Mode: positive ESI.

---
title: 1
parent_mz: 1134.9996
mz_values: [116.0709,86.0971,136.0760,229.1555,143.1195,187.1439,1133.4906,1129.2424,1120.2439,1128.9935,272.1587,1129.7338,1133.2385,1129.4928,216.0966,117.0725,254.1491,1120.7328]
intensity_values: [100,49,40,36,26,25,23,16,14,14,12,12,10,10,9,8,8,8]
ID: Fragments with one fitting formula: 136.0760 C8H10NO+, 116.0709 C5H10NO2+, 86.0971 C5H12N+. Possible markers: 136.0760 (tyrosine immonium), 86.0971 (leucine or isoleucine immonium). Formula: undetermined. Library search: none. tR 315 s.

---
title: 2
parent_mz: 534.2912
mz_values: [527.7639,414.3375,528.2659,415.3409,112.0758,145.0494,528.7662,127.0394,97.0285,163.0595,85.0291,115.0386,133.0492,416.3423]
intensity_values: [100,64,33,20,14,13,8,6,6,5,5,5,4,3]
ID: Tentative composition C25H44NO11+. Much of the strong signal is not assigned to this ion. tR 239 s.

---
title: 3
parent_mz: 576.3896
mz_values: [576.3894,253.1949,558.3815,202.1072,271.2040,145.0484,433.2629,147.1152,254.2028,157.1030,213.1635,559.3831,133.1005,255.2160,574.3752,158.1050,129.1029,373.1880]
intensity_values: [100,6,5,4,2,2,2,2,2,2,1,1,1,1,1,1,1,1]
label: ["C33H54NO7+ (precursor)","C19H25+","C33H52NO6+ (H2O lost)","C9H16NO4+",null,null,null,null,"C19H26+•",null,"C16H21+",null,"C10H13+",null,null,null,null,"C21H27NO5+•"]
ID: Likely formula C33H53NO7 ([M+H]+, ion C33H54NO7+). Class: Steroids and steroid derivatives. tR 267 s.
Structure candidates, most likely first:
  3beta-{O-glucopyranosyloxy}-22alphaN-spirosol-5-ene, CC1CCC2(NC1)OC1CC3C4CC=C5CC(OC6OC(CO)C(O)C(O)C6O)CCC5(C)C4CCC3(C)C1C2C as [M+H]+: 0.30
  CC1CCC2(OC1)OC1CC3C4CC=C5CC(OC6OC7COC(C7O)C6O)CCC5(C)C4CCC3(C)C1C2C as [M+NH4]+: 0.08
  not listed: 0.62

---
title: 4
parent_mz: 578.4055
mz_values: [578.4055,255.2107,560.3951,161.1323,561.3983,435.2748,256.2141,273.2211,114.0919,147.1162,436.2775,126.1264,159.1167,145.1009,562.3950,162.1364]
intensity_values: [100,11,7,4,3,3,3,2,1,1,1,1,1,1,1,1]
label: ["C33H56NO7+ (precursor)","C19H27+","C33H54NO6+ (H2O lost)","C12H17+",null,"C25H39O6+ (C8H17NO lost)",null,"C19H29O+","C6H12NO+","C11H15+",null,null,"C12H15+","C11H13+",null,null]
ID: [M+H]+ of C33H55NO7; probably CC1CCC2(NC1)OC1CC3C4CCC5CC(OC6OC(CO)C(O)C(O)C6O)CCC5(C)C4CCC3(C)C1C2C or a near isomer. Class: Steroids and steroid derivatives. tR 271 s.
Structure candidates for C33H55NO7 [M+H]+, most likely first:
  CC1CCC2(NC1)OC1CC3C4CCC5CC(OC6OC(CO)C(O)C(O)C6O)CCC5(C)C4CCC3(C)C1C2C: 0.71
  not listed: 0.29

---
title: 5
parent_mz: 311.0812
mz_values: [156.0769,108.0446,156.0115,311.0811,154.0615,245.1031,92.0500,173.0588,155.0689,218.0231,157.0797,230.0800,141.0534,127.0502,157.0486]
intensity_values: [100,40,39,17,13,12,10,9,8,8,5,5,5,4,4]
label: ["C6H10N3O2+ (*Nc1cc(OC)nc(OC)n1)","C6H6NO+","C6H6NO2S+ (*S(=O)(=O)c1ccc(N)cc1)","C12H15N4O4S+ (precursor)","C6H8N3O2+ (*Nc1cc(OC)nc(OC)n1)","C12H13N4O2+ (H2O2S lost)","C6H6N+ (*c1ccc(N)cc1)",null,null,"C6H8N3O4S+ (*S(=O)(=O)Nc1cc(OC)nc(OC)n1)",null,null,null,"C5H7N2O2+ (C7H8N2O2S lost)",null]
ID: [M+H]+ of C12H14N4O4S, probably Sulfadimethoxine, COc1cc(NS(=O)(=O)c2ccc(N)cc2)nc(OC)n1. Class: Benzene and substituted derivatives. tR 259 s.
Structure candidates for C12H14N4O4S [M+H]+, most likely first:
  Sulfadimethoxine, COc1cc(NS(=O)(=O)c2ccc(N)cc2)nc(OC)n1: 0.79
  sulphamoprine, COc1cc(OC)nc(NS(=O)(=O)c2ccc(N)cc2)n1: 0.09
  Sulfadoxine, COc1ncnc(NS(=O)(=O)c2ccc(N)cc2)c1OC: 0.05
  not listed: 0.07

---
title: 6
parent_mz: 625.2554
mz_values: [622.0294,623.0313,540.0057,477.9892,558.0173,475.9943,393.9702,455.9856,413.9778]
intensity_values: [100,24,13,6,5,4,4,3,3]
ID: Tentative composition C36H37N2O8+. Much of the strong signal is not assigned to this ion. tR 288 s.

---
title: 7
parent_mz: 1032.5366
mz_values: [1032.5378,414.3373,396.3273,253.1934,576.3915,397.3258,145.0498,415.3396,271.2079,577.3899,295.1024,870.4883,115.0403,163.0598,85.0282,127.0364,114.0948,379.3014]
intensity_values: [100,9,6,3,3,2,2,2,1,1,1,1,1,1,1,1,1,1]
label: ["C50H82NO21+ (precursor)","C27H44NO2+","C27H42NO+",null,"C33H54NO7+",null,"C6H9O4+",null,null,"C37H53O5+","C11H19O9+","C44H72NO16+ (C6H10O5 lost)",null,"C6H11O5+","C4H5O2+",null,null,"C27H39O+"]
ID: [M+H]+ of C50H81NO21; a weak lead is CC1CC(O)C2C(C)C3C(CC4C5CC=C6CC(OC7OC(CO)C(OC8OC(CO)C(O)C(OC9OCC(O)C(O)C9O)C8OC8OC(CO)C(O)C(O)C8O)C(O)C7O)CCC6(C)C5CCC43C)N2C1 or something close to it. Class: Steroids and steroid derivatives. tR 267 s.
Structure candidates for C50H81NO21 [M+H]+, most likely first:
  Dehydrotomatine, CC1CCC2(NC1)OC1CC3C4CC=C5CC(OC6OC(CO)C(OC7OC(CO)C(O)C(OC8OCC(O)C(O)C8O)C7OC7OC(CO)C(O)C(O)C7O)C(O)C6O)CCC5(C)C4CCC3(C)C1C2C: 0.29
  CC1CCC2(C)C(=NC1)OC1CC3C4CCC5CC(OC6OC(CO)C(OC7OC(CO)C(O)C(OC8OCC(O)C(O)C8O)C7OC7OC(CO)C(O)C(O)C7O)C(O)C6O)CCC5(C)C4CCC3(C)C12: 0.09
  CC1CC(O)C2C(C)C3C(CC4C5CC=C6CC(OC7OC(CO)C(OC8OC(CO)C(O)C(OC9OCC(O)C(O)C9O)C8OC8OC(CO)C(O)C(O)C8O)C(O)C7O)CCC6(C)C5CCC43C)N2C1: 0.06
  not listed: 0.56

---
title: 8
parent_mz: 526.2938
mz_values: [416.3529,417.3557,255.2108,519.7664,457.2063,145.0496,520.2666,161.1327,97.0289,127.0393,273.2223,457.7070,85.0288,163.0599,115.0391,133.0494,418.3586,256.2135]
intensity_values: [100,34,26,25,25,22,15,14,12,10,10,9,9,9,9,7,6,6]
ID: Fragments with one fitting formula: 161.1327 C12H17+, 127.0393 C6H7O3+, 115.0391 C5H7O3+, 97.0289 C5H5O2+, 85.0288 C4H5O2+. Formula: undetermined. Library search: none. tR 271 s.

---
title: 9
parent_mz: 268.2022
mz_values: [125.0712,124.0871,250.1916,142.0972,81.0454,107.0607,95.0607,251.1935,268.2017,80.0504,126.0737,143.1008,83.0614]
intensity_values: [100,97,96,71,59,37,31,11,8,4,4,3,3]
label: ["C6H9N2O+ (C8H17NO lost)","C6H10N3+ (C8H16O2 lost)","C14H24N3O+ (H2O lost)","C6H12N3O+ (C8H14O lost)","C4H5N2+ (C10H21NO2 lost)","C6H7N2+ (C8H19NO2 lost)","C5H7N2+ (C9H19NO2 lost)",null,"C14H26N3O2+ (precursor)","C5H6N+ (C9H20N2O2 lost)",null,null,null]
ID: Tentatively CCCCCCCC(=O)NC(CO)Cc1cnc[nH]1 (C14H25N3O2, [M+H]+). Class: Fatty Acyls. tR 228 s.
Structure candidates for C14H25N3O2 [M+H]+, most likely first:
  CCCCCCCC(=O)NC(CO)Cc1cnc[nH]1: 0.64
  not listed: 0.36

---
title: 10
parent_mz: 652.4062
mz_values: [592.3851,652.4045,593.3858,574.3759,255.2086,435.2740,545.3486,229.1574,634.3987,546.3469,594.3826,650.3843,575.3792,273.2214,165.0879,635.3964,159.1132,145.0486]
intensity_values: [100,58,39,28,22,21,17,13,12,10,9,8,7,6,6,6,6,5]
label: ["C33H54NO8+ (C2H4O2 lost)","C35H58NO10+ (precursor)",null,"C33H52NO7+ (C2H6O3 lost)",null,"C25H39O6+","C32H49O7+ (C3H9NO3 lost)",null,null,null,null,null,null,"C19H29O+",null,null,null,null]
ID: Likely formula C35H57NO10 ([M+H]+, ion C35H58NO10+). tR 261 s.
Structure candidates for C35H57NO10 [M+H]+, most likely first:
  CC(=O)OC1CC(CO)CNC12OC1CC3C4CCC5CC(OC6OC(CO)C(O)C(O)C6O)CCC5(C)C4CCC3(C)C1C2C (in silico): 0.21
  not listed: 0.79

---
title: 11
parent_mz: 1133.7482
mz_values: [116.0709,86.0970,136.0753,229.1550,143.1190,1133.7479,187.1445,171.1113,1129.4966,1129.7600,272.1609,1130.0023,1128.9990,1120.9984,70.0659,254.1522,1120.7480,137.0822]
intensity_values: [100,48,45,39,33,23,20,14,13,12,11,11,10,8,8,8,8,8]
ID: Fragments with one fitting formula: 137.0822 C6H9N4+, 116.0709 C5H10NO2+, 86.0970 C5H12N+. Possible markers: 86.0970 (leucine or isoleucine immonium). Formula: undetermined. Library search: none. tR 314 s.

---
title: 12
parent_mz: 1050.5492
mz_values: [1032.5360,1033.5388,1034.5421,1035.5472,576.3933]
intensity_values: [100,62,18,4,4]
label: ["C50H82NO21+ (H2O lost)",null,null,null,null]
ID: Tentative composition C50H84NO22+. This scan alone may not settle the call. tR 240 s.
Structure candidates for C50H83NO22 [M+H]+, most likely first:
  Lycoperoside H, CC1CNC2C(C)C3C(CC4C5CCC6CC(OC7OC(CO)C(OC8OC(CO)C(O)C(OC9OCC(O)C(O)C9O)C8OC8OC(CO)C(O)C(O)C8O)C(O)C7O)CCC6(C)C5CCC43C)OC2(O)C1: 0.07
  CC1CNC2(OC3CC4C5CCC6CC(OC7OC(CO)C(OC8OC(CO)C(O)C(OC9OCC(O)C(O)C9O)C8OC8OC(CO)C(O)C(O)C8O)C(O)C7O)CCC6(C)C5CCC4(C)C3C2C)C(O)C1 (in silico): 0.04
  not listed: 0.89

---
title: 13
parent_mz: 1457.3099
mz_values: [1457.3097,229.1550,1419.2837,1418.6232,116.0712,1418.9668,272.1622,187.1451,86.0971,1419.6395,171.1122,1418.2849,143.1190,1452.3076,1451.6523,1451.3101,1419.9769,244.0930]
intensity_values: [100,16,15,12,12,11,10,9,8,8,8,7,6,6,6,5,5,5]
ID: Fragments with one fitting formula: 116.0712 C5H10NO2+, 86.0971 C5H12N+. Possible markers: 86.0971 (leucine or isoleucine immonium). Formula: undetermined. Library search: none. tR 317 s.

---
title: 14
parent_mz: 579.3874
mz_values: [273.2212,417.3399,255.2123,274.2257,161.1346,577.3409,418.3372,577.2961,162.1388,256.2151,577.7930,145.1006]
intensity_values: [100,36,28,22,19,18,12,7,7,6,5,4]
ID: Tentative composition C33H55O8+. This scan alone may not settle the call. tR 305 s.

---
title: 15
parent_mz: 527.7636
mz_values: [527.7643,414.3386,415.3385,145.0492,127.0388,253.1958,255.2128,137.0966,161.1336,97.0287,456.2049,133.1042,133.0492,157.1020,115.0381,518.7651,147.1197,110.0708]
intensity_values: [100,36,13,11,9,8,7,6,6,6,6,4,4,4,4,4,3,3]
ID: Fragments with one fitting formula: 157.1020 C12H13+, 137.0966 C9H13O+, 127.0388 C6H7O3+, 110.0708 C5H8N3+, 97.0287 C5H5O2+. Formula: undetermined. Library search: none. tR 268 s.

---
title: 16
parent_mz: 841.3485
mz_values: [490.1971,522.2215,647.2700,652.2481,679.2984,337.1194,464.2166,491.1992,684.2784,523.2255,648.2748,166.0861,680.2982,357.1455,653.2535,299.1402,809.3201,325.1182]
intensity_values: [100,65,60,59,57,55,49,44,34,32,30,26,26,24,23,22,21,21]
label: ["C27H28N3O6+","C25H34N2O10+•",null,"C30H40N2O14+•","C35H43N4O10+ (C6H10O5 lost)",null,"C23H32N2O8+•",null,null,"C20H35N4O12+",null,"C9H12NO2+","C39H42N3O8+ (C2H11NO7 lost)","C19H21N2O5+",null,"C17H19N2O3+",null,"C18H17N2O4+"]
ID: [M+H]+ of C41H52N4O15; a weak lead is COC(=O)C1C(=O)c2c([nH]c(Cc3[nH]c(C=O)c(C)c3CCOC3OC(CO)C(O)C(O)C3O)c2C)C1c1[nH]c(CC2NC(=O)C(C(O)CO)=C2C)c(C)c1CCC(=O)O or something close to it. Class: Tetrapyrroles and derivatives. tR 240 s.
Structure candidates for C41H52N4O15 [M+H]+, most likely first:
  COC(=O)C1C(=O)c2c([nH]c(Cc3[nH]c(C=O)c(C)c3CCOC3OC(CO)C(O)C(O)C3O)c2C)C1c1[nH]c(CC2NC(=O)C(C(O)CO)=C2C)c(C)c1CCC(=O)O: 0.68
  not listed: 0.32

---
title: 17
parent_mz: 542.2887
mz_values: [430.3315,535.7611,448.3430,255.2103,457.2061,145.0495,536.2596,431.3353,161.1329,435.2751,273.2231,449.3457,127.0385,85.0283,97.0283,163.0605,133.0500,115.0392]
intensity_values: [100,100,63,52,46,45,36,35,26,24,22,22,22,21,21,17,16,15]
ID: Fragments with one fitting formula: 163.0605 C6H11O5+, 161.1329 C12H17+, 133.0500 C5H9O4+, 115.0392 C5H7O3+, 97.0283 C5H5O2+, 85.0283 C4H5O2+. Possible markers: 163.0605 (hexose oxonium). Formula: undetermined. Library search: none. tR 246 s.

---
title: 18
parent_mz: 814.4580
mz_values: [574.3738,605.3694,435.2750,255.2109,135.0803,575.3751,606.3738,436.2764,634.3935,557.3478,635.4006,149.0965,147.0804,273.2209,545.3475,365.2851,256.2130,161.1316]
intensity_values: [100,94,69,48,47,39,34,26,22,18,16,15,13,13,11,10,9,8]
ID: Mass differences fit C6H12O6 to 634.3935. Fragments with one fitting formula: 149.0965 C10H13O+, 135.0803 C9H11O+. Formula: undetermined. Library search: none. tR 226 s.

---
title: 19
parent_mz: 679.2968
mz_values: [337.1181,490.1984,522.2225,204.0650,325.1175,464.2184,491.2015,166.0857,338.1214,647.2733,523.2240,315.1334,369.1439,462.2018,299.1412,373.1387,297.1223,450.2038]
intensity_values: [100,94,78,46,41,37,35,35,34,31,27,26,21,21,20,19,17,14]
label: ["C19H17N2O4+","C27H28N3O6+ (C8H15NO4 lost)","C28H32N3O7+ (C7H11NO3 lost)","C11H10NO3+","C18H17N2O4+","C26H30N3O5+",null,"C9H12NO2+",null,"C34H39N4O9+ (CH4O lost)",null,"C17H19N2O4+","C20H21N2O5+","C26H28N3O5+","C20H17N3+•","C19H21N2O6+",null,"C25H28N3O5+"]
ID: Tentatively Hv-NCC-1, COC(=O)C1C(=O)c2c([nH]c(Cc3[nH]c(C=O)c(C)c3CCO)c2C)C1c1[nH]c(CC2NC(=O)C(C(O)CO)=C2C)c(C)c1CCC(=O)O (C35H42N4O10, [M+H]+). Class: Tetrapyrroles and derivatives. tR 256 s.
Structure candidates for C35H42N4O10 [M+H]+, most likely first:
  Hv-NCC-1, COC(=O)C1C(=O)c2c([nH]c(Cc3[nH]c(C=O)c(C)c3CCO)c2C)C1c1[nH]c(CC2NC(=O)C(C(O)CO)=C2C)c(C)c1CCC(=O)O: 0.67
  not listed: 0.33

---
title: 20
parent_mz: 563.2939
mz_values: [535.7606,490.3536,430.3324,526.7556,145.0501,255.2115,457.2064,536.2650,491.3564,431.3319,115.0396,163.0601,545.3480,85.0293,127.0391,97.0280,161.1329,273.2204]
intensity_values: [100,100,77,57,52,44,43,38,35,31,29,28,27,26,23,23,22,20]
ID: Fragments with one fitting formula: 161.1329 C12H17+, 145.0501 C6H9O4+, 127.0391 C6H7O3+, 115.0396 C5H7O3+. Formula: undetermined. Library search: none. tR 260 s.

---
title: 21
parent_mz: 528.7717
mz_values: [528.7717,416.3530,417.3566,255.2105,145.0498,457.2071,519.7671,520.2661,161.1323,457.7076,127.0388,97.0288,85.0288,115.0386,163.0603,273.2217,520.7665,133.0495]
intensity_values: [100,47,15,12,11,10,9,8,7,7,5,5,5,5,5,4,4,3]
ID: Fragments with one fitting formula: 163.0603 C6H11O5+, 161.1323 C12H17+, 145.0498 C6H9O4+, 127.0388 C6H7O3+, 115.0386 C5H7O3+, 97.0288 C5H5O2+, 85.0288 C4H5O2+. Formula: undetermined. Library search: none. tR 271 s.

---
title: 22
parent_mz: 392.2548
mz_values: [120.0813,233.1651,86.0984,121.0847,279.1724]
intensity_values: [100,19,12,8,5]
label: ["C8H10N+","C14H21N2O+ (C7H13NO3 lost)",null,null,null]
ID: [M+H]+ of C21H33N3O4; a weak lead is Phe-Ile-Leu, CCC(C)C(NC(=O)C(N)Cc1ccccc1)C(=O)NC(CC(C)C)C(=O)O or something close to it. Class: Polypeptides. tR 252 s.

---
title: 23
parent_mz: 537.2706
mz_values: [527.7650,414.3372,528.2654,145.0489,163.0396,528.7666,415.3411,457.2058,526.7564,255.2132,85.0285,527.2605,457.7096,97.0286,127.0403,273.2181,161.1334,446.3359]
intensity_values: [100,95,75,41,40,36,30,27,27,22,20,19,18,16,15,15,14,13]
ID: Fragments with one fitting formula: 97.0286 C5H5O2+, 85.0285 C4H5O2+. Formula: undetermined. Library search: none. tR 243 s.

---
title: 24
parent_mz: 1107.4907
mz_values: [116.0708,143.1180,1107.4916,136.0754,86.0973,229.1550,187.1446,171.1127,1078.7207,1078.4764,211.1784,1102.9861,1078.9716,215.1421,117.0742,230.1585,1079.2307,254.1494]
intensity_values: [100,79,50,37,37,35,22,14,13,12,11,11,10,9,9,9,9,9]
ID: Fragments with one fitting formula: 143.1180 C7H15N2O+, 116.0708 C5H10NO2+. Formula: undetermined. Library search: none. tR 317 s.

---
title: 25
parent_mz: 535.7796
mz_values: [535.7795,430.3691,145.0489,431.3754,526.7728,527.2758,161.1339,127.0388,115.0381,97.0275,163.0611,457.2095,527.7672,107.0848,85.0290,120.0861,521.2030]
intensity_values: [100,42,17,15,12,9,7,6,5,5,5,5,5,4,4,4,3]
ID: Fragments with one fitting formula: 127.0388 C6H7O3+, 85.0290 C4H5O2+. Formula: undetermined. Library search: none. tR 282 s.

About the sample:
Source given for the study: food metagenome
Acquired on: maXis
Extract: ethanol
Material: tomato
Method: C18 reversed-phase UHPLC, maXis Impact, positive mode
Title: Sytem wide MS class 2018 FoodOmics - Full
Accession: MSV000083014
